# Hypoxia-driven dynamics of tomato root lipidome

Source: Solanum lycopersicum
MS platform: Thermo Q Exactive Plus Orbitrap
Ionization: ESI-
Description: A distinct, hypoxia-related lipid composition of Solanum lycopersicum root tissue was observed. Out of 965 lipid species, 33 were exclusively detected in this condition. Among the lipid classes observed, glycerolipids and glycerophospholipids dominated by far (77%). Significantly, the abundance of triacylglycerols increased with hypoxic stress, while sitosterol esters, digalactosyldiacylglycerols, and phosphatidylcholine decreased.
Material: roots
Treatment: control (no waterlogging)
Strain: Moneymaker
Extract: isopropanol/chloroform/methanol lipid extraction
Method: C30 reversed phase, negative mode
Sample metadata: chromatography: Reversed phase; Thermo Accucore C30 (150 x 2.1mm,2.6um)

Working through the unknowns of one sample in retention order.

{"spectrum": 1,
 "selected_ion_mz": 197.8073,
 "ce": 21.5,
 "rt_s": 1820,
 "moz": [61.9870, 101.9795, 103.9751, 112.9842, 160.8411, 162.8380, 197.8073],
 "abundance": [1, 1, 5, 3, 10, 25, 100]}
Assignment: Likely inorganic or metal-containing ion. (p = 0.80)

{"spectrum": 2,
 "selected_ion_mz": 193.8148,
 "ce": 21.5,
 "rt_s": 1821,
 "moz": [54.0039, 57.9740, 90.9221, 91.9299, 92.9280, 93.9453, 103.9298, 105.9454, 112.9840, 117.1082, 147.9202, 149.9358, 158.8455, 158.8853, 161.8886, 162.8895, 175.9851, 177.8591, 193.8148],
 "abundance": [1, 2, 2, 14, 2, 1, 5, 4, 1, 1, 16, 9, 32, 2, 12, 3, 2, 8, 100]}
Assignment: Likely inorganic or metal-containing ion. (p = 0.80) The spectrum may be mixed.

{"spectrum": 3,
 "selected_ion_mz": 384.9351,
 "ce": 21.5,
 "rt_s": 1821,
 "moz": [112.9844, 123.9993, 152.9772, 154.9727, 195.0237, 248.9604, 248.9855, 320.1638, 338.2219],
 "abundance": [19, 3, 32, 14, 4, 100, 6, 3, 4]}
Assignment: Likely inorganic or metal-containing ion. (p = 0.80) The spectrum may be mixed.

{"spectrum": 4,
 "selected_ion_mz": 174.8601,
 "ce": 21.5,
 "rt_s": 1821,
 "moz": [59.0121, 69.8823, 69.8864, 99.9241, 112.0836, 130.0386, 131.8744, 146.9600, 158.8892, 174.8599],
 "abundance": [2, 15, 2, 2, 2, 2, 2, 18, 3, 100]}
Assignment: Likely inorganic or metal-containing ion. This scan alone may not settle the call. (p = 0.78) The spectrum may be mixed.

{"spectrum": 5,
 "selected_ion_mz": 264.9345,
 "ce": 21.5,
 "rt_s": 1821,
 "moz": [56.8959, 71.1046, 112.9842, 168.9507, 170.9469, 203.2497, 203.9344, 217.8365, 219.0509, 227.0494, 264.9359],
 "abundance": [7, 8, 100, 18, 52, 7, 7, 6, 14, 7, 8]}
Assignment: Likely inorganic or metal-containing ion. (p = 0.80)

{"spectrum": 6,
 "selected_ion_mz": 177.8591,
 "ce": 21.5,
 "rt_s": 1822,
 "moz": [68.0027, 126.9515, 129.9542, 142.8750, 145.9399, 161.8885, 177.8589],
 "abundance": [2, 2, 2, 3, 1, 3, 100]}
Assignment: Likely inorganic or metal-containing ion. (p = 0.65)

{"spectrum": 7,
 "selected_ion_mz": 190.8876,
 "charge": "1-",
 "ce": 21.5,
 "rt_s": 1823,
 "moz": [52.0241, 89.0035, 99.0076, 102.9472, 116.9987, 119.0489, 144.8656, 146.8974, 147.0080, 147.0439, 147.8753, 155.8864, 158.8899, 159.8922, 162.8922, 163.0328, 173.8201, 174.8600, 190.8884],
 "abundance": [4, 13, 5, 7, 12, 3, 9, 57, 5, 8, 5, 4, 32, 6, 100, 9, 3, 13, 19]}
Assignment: Likely inorganic or metal-containing ion. (p = 0.80)

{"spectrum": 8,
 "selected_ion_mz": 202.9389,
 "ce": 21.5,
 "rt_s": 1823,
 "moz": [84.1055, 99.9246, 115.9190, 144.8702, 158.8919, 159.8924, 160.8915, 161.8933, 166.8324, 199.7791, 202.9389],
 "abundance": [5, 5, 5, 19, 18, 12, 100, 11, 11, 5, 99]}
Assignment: Likely inorganic or metal-containing ion. (p = 0.80)

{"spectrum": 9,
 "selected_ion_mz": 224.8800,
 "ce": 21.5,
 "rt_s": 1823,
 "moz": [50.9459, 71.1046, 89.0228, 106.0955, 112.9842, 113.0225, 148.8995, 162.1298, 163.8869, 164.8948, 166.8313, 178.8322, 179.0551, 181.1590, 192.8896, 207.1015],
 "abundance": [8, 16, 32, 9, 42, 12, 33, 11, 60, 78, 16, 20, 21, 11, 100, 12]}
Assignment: Likely inorganic or metal-containing ion. (p = 0.80) The spectrum may be mixed.

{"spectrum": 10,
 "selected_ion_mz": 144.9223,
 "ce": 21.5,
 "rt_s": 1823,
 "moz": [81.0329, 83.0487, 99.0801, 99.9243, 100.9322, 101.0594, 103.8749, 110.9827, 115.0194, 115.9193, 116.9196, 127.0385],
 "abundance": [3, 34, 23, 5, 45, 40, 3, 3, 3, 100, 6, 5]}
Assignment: Likely inorganic or metal-containing ion. (p = 0.80)

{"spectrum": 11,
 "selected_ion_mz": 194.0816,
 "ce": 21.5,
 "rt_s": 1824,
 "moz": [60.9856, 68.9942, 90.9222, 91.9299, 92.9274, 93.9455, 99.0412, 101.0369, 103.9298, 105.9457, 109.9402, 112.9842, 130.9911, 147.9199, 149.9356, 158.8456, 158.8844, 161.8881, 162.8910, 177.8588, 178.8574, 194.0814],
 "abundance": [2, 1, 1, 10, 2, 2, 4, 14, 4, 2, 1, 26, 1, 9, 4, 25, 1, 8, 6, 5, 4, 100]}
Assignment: Likely inorganic or metal-containing ion. This scan alone may not settle the call. (p = 0.78) The spectrum may be mixed.

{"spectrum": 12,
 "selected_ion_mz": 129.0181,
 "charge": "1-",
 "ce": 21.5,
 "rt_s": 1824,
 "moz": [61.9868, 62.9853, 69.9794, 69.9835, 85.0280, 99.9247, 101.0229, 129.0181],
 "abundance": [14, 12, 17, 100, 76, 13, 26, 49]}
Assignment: Likely inorganic or metal-containing ion. This scan alone may not settle the call. (p = 0.78) The spectrum may be mixed.

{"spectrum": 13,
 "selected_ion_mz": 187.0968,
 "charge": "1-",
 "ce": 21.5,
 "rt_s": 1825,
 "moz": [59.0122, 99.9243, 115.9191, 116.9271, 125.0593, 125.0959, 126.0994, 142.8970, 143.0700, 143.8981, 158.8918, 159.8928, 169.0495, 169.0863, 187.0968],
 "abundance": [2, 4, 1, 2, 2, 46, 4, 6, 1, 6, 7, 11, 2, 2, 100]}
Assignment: Likely inorganic or metal-containing ion. This scan alone may not settle the call. (p = 0.78)

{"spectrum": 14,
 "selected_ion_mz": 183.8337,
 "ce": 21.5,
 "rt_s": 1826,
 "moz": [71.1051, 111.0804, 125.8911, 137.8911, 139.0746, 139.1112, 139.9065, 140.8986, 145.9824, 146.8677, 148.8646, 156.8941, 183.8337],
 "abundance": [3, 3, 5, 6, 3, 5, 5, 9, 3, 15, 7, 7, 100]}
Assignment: Likely inorganic or metal-containing ion. (p = 0.80)

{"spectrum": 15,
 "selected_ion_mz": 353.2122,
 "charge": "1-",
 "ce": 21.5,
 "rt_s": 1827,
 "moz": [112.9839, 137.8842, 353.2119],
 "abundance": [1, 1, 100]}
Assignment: Tentative composition C23H29O3-. This scan alone may not settle the call.

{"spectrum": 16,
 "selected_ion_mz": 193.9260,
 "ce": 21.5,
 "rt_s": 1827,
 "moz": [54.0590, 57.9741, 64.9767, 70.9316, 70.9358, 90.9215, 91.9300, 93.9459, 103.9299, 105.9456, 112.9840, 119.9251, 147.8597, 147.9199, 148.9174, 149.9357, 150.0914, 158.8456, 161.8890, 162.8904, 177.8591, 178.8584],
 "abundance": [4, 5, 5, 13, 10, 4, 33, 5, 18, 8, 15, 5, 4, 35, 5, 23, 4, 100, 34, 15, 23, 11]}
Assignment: Likely inorganic or metal-containing ion. (p = 0.80) The spectrum may be mixed.

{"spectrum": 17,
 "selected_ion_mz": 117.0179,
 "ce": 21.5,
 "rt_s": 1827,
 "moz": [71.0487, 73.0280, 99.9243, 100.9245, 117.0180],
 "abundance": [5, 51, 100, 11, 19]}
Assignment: Likely inorganic or metal-containing ion. (p = 0.80) The spectrum may be mixed.

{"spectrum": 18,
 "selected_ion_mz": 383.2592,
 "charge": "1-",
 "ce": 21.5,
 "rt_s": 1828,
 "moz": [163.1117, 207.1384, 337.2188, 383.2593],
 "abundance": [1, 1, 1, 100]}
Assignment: Composition C25H35O3-; not identified further. This scan alone may not settle the call.

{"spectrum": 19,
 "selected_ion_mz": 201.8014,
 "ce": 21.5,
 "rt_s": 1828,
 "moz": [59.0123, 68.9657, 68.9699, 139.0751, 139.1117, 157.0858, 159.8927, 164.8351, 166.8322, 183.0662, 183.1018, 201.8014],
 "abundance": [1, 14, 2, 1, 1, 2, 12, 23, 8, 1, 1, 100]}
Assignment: Likely inorganic or metal-containing ion. (p = 0.80)

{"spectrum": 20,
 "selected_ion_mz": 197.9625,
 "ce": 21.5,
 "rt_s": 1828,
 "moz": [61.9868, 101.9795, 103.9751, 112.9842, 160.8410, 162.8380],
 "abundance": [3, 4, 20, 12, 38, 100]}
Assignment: Likely inorganic or metal-containing ion. (p = 0.80) The spectrum may be mixed.

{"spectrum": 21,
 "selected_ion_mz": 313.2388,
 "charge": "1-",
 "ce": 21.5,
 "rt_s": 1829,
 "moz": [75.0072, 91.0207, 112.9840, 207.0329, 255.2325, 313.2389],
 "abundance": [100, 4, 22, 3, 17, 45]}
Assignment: Likely formula C18H34O4 ([M-H]-, ion C18H33O4-). Much of the strong signal is not assigned to this ion.

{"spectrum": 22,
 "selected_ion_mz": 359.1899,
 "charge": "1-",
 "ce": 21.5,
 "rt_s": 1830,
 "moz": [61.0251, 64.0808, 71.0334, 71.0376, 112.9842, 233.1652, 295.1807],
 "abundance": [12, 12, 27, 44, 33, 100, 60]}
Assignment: Tentative formulas, best first: C21H28ClN2O- (58% of fragment height). Top candidate: [M-H]- of C21H29ClN2O. Assuming C21H28ClN2O-: fragments: 295.1807 C19H23N2O-, 233.1652 C14H21N2O-.
